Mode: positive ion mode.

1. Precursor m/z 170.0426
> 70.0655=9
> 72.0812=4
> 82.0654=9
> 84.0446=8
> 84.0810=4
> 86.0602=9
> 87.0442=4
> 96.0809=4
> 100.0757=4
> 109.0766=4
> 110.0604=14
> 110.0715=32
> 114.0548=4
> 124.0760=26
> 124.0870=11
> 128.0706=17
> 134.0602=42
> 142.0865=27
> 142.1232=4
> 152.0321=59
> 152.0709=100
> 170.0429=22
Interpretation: Composition C5H9NNaO4+; not identified further. Some main peaks are unassigned, so the spectrum may be mixed. Eluted at 85 s.

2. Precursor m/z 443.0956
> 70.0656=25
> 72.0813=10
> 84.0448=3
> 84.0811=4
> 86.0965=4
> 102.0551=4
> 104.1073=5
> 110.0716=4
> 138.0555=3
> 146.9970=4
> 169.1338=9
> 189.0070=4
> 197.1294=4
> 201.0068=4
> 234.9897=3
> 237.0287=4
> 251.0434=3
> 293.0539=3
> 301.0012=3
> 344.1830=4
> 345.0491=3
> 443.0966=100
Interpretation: By mass alone: 169.1338 C9H17N2O+, 138.0555 C7H8NO2+, 110.0716 C5H8N3+, 104.1073 C5H14NO+, 102.0551 C4H8NO2+, 86.0965 C5H12N+, 84.0811 C5H10N+, 84.0448 C4H6NO+, 72.0813 C4H10N+, 70.0656 C4H8N+. Often a marker: 110.0716 (histidine immonium), 104.1073 (choline), 86.0965 (leucine or isoleucine immonium); isomers are possible. Eluted at 81 s.

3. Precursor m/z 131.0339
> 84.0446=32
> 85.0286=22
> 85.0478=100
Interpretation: Likely formula C5H6O4 ([M+H]+, ion C5H7O4+). Some main peaks are unassigned, so the spectrum may be mixed. Eluted at 83 s.

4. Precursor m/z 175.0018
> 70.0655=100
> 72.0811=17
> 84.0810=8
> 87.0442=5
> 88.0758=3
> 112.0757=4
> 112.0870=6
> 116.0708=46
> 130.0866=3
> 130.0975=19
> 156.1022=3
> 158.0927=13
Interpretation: Tentative composition C5H4KN4O+. This ion alone may not settle the call. Some main peaks are unassigned, so the spectrum may be mixed. Eluted at 77 s.

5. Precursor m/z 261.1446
> 72.0811=49 (C4H10N+)
> 84.0446=20 (C4H6NO+)
> 84.0809=5 (C5H10N+)
> 86.0966=100 (C5H12N+)
> 102.0551=9 (C4H8NO2+)
> 130.0500=8 (C5H8NO3+)
> 144.0657=25 (C6H10NO3+)
> 147.0766=3
> 148.0607=18 (C5H10NO4+)
> 162.0763=42 (C6H12NO4+)
> 261.1441=16 (C11H21N2O5+ precursor)
Interpretation: Likely formula C11H20N2O5 ([M+H]+, ion C11H21N2O5+). Eluted at 74 s.
Ranked candidates for C11H20N2O5 [M+H]+: Leu-Glu, CC(C)CC(N)C(=O)NC(CCC(=O)O)C(=O)O, p=0.30 | other, p=0.70

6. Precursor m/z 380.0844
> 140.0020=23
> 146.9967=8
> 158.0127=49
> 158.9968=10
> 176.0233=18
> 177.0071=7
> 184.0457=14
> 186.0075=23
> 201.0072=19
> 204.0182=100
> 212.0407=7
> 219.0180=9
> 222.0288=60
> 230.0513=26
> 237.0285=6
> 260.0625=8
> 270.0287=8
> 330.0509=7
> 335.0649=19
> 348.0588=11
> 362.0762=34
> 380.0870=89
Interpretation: Mass differences fit CH4O to 348.0588. Eluted at 81 s.

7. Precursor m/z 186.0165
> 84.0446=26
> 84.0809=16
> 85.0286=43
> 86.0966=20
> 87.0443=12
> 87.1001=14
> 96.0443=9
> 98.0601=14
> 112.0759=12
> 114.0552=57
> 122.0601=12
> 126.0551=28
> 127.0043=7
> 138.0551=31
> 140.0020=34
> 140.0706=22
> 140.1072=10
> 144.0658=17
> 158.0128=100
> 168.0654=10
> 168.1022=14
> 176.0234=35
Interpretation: Composition C5H9KNO4+; not identified further. This ion alone may not settle the call. Some main peaks are unassigned, so the spectrum may be mixed. Eluted at 84 s.

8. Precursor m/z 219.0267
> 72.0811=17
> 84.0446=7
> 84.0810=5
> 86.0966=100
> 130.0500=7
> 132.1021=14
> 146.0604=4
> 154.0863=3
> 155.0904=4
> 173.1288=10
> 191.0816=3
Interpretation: By mass alone: 130.0500 C5H8NO3+, 84.0446 C4H6NO+. Eluted at 83 s.

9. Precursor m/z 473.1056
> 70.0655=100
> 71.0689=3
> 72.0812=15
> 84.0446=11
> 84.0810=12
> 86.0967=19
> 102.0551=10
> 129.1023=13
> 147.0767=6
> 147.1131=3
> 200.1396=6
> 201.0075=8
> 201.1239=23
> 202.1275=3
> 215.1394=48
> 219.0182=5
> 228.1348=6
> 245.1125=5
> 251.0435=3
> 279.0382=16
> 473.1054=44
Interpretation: By mass alone: 147.0767 C5H11N2O3+, 129.1023 C6H13N2O+, 102.0551 C4H8NO2+, 86.0967 C5H12N+, 84.0810 C5H10N+, 84.0446 C4H6NO+, 72.0812 C4H10N+, 70.0655 C4H8N+. Often a marker: 86.0967 (leucine or isoleucine immonium), 70.0655 (proline immonium); isomers are possible. Eluted at 78 s.

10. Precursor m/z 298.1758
> 70.0656=4
> 81.0450=52 (C4H5N2+)
> 95.0605=14 (C5H7N2+)
> 99.0553=3
> 107.0605=28 (C6H7N2+)
> 124.0871=35 (C6H10N3+)
> 125.0711=40 (C6H9N2O+)
> 136.0620=10
> 142.0977=25 (C6H12N3O+)
> 166.0726=34
> 262.1553=17 (C14H20N3O2+)
> 280.1655=100 (C14H22N3O3+)
> 298.1759=62 (C14H24N3O4+ precursor)
Interpretation: Likely formula C14H23N3O4 ([M+H]+, ion C14H24N3O4+). Eluted at 78 s.
Ranked candidates for C14H23N3O4 [M+H]+: O=C(O)CCCCCCC(=O)NC(CO)Cc1cnc[nH]1 (in silico), p=0.17 | other, p=0.83

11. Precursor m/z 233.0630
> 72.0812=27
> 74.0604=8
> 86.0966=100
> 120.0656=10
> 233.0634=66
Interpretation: By mass alone: 74.0604 C3H8NO+. Eluted at 77 s.

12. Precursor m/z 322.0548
> 70.0655=40 (C4H8N+)
> 72.0811=11 (C4H10N+)
> 76.0219=17
> 84.0447=10 (C4H6NO+)
> 84.0810=6 (C5H10N+)
> 90.0550=6 (C3H8NO2+)
> 112.0871=8 (C5H10N3+)
> 116.0168=6
> 116.0704=8 (C5H10NO2+)
> 120.0810=24 (C8H10N+)
> 130.0501=6
> 145.0288=8
> 158.0926=7 (C6H12N3O2+)
> 160.0972=6
> 175.1195=22
> 176.0378=12
> 177.0550=23
> 190.0127=25 (C5H5KN5O+)
> 193.0645=8
> 234.1127=20
> 305.1592=9
> 322.0551=100 (C10H13KN5O5+ precursor)
Interpretation: Tentatively Guanosine, Nc1nc2c(ncn2C2OC(CO)C(O)C2O)c(=O)[nH]1 or a related isomer (C10H13N5O5, [M+K]+). This ion alone may not settle the call. Eluted at 75 s.

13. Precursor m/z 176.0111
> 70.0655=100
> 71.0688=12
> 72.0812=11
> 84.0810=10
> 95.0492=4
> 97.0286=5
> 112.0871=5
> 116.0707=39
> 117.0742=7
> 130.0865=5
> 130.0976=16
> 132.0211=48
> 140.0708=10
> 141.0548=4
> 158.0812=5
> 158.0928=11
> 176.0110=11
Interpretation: Tentative composition C7H7KNO2+. This ion alone may not settle the call. Some main peaks are unassigned, so the spectrum may be mixed. Eluted at 80 s.

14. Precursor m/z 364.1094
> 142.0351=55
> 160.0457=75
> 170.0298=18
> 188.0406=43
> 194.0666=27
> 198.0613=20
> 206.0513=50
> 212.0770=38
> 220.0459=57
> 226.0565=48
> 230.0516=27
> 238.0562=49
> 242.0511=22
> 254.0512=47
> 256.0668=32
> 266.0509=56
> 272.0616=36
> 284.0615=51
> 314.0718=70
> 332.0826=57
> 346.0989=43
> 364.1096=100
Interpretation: Mass differences fit H2O to 346.0989, CH4O to 332.0826. Eluted at 81 s.

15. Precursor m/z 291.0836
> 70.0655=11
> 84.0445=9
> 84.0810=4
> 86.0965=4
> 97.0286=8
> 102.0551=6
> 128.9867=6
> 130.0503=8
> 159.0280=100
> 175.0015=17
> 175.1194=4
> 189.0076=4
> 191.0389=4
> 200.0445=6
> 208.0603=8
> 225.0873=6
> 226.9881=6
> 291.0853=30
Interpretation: By mass alone: 130.0503 C5H8NO3+, 102.0551 C4H8NO2+, 97.0286 C5H5O2+, 84.0445 C4H6NO+, 70.0655 C4H8N+. Eluted at 80 s.

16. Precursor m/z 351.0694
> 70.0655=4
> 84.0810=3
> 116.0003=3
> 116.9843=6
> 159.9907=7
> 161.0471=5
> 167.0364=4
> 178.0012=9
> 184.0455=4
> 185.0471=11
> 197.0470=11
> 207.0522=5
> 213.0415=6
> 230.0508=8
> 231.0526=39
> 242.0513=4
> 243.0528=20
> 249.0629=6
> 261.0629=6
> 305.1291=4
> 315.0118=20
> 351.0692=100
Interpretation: Reads as metal adduct ion. Eluted at 80 s.

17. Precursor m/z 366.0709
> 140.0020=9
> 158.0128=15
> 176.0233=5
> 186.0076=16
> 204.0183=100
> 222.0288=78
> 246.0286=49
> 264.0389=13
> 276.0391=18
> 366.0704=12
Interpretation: Reads as metal adduct ion. Eluted at 80 s.

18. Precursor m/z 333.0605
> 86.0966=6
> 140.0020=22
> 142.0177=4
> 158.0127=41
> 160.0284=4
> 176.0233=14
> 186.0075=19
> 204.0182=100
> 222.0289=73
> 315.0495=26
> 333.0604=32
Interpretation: Reads as metal adduct ion. Eluted at 81 s.

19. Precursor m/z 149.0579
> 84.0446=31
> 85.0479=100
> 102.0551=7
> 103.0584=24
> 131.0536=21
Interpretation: By mass alone: 84.0446 C4H6NO+. Often a marker: 84.0446 (glutamate or glutamine fragment); isomers are possible. Eluted at 83 s.

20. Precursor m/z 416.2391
> 95.0605=61 (C5H7N2+)
> 112.0871=48 (C5H10N3+)
> 218.1655=5 (C13H20N3+)
> 236.1760=22 (C13H22N3O+)
> 254.1865=100 (C13H24N3O2+)
> 416.2402=21 (C19H34N3O7+ precursor)
Interpretation: Likely formula C19H33N3O7 ([M+H]+, ion C19H34N3O7+). Eluted at 84 s.

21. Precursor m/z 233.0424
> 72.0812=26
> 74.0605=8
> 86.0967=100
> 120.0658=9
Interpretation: By mass alone: 74.0605 C3H8NO+, 72.0812 C4H10N+. Eluted at 76 s.

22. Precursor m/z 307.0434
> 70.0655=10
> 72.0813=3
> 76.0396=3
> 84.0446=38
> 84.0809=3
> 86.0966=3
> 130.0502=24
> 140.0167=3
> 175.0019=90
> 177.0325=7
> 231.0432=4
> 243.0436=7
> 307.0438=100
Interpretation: Mass differences fit C5H8O4 to 175.0019. By mass alone: 130.0502 C5H8NO3+, 84.0446 C4H6NO+, 70.0655 C4H8N+. Often a marker: 84.0446 (glutamate or glutamine fragment); isomers are possible. Eluted at 75 s.

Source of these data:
Sample origin: Solanum lycopersicum
Acquired on: Q Exactive
Study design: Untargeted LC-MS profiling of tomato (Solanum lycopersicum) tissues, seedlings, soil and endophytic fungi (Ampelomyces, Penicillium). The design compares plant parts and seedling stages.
Run details: method: Scherzo column, positive ESI, Q Exactive; material: Locular Tissue; extract: methanol-water (1:1)
Dataset: Tomato Endophyte Positive Mode
